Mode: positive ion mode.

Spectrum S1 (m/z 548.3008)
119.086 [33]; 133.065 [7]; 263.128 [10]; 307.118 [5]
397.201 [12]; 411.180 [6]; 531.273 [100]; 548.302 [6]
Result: Precursor loses NH3 to 531.273. Ion C33H42NO6+, likely [M+NH4]+ of C33H38O6; structure open. Estimated probability 0.90. Eluted at 2.6 min.

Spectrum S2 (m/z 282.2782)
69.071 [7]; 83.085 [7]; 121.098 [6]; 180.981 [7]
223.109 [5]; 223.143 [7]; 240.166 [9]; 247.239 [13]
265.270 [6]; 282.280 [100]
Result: Tentative composition C18H36NO+. Eluted at 2.6 min.

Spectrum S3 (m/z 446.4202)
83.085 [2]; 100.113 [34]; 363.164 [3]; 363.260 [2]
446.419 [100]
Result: Small ions: 100.113 C6H14N+. Candidate ion formulas, none certain: C26H56NO4+ (score 0.49, explains 55%). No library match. Eluted at 2.6 min.

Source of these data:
Sample origin: Homo sapiens
Study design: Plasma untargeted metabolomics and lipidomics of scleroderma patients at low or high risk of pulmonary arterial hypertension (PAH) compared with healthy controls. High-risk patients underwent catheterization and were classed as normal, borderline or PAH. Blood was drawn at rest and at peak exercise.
Material: plasma
Clinical group: healthy control
Treatment: peak exercise
Method: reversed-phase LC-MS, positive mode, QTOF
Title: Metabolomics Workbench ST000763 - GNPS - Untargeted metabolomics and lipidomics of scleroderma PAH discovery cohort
